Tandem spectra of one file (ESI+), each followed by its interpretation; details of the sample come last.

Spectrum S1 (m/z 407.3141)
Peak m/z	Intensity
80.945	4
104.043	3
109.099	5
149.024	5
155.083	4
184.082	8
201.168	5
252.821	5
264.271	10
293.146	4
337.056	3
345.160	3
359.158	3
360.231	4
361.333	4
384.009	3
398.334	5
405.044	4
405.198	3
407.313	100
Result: Tentative composition C23H44NaO4+. This ion alone may not settle the call. Retention time: 7.9 min.

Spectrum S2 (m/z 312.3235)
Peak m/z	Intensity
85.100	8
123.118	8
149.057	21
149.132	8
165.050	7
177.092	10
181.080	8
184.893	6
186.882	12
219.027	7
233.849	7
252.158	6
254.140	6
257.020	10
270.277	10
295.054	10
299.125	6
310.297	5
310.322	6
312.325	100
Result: Tentative composition C20H42NO+. A better scan would help confirm this. Retention time: 8.0 min.

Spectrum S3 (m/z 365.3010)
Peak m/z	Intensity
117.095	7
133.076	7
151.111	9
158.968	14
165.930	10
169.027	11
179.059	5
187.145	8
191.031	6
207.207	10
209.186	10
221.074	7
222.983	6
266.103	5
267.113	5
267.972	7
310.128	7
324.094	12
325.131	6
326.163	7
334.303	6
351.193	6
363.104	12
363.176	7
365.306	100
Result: Tentative composition C21H42NaO3+. This ion alone may not settle the call. Retention time: 8.0 min.

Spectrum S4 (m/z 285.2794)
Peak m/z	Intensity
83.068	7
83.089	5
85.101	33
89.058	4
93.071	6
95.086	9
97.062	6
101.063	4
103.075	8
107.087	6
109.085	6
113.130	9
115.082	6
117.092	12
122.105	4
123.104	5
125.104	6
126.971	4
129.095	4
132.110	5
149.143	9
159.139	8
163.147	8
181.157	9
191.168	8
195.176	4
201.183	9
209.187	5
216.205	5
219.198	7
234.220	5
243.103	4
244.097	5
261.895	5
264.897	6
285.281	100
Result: Ion formula C18H37O2+; adduct and structure open. Retention time: 8.0 min.

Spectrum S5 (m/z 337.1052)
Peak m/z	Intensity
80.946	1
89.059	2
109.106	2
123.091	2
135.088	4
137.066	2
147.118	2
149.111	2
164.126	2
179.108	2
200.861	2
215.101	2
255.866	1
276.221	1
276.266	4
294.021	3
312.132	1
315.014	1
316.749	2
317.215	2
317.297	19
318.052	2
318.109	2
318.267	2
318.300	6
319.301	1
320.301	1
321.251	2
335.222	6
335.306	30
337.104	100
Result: Tentative composition C18H18NaO5+. A better scan would help confirm this. Retention time: 8.0 min.

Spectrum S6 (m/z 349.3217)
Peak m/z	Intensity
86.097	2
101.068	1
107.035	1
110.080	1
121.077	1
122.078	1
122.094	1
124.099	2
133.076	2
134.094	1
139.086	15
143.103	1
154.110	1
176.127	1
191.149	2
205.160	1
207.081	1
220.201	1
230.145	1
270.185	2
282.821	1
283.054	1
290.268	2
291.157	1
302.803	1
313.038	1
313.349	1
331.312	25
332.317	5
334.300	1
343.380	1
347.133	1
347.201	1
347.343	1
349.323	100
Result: Tentative composition C22H41N2O+. Confidence 0.83. Retention time: 8.1 min.
Chance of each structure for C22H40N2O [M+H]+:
  4% 1-(1H-imidazol-2-yl)nonadec-3-en-2-ol, CCCCCCCCCCCCCCCC=CC(O)Cc1ncc[nH]1
  4% 1-(2-heptadec-2-enyl-1H-imidazol-5-yl)ethanol, CCCCCCCCCCCCCCC=CCc1ncc(C(C)O)[nH]1
  4% 1-(2-heptadec-1-enyl-1H-imidazol-5-yl)ethanol, CCCCCCCCCCCCCCCC=Cc1ncc(C(C)O)[nH]1
  3% 2-(5-heptadec-1-enyl-1H-imidazol-2-yl)ethanol, CCCCCCCCCCCCCCCC=Cc1cnc(CCO)[nH]1
  85% something else
Assigned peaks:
  349.323 = precursor
  331.312 = C22H39N2+ loss of H2O
  205.160 = C14H21O+ loss of C8H20N2
  139.086 = C7H11N2O+
  133.076 = C8H9N2+
  121.077 = C7H9N2+
  86.097 = C5H12N+

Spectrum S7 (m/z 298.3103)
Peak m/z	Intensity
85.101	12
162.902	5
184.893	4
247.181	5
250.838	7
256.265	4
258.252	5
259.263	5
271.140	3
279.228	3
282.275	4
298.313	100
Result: Ion formula C19H40NO+; adduct and structure open. Retention time: 8.1 min.

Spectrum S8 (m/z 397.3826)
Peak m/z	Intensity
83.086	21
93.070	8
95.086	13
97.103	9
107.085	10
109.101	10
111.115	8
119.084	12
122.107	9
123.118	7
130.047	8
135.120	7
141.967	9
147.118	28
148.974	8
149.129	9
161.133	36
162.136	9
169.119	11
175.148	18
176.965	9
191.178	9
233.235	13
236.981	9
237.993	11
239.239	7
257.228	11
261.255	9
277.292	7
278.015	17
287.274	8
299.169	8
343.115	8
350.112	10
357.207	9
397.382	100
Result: Ion formula C29H49+; adduct and structure open. Retention time: 8.2 min.

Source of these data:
Organism: Homo sapiens
Mass spectrometer: impact
Study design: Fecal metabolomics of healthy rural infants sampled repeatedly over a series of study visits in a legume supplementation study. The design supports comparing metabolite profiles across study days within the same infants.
Sample: extract: ethanol-water (9:1); method: C18 reverse phase, ESI positive, Maxis Impact HD; clinical group: healthy; material: feces; time: day 6
Dataset: Malawi Legume Study
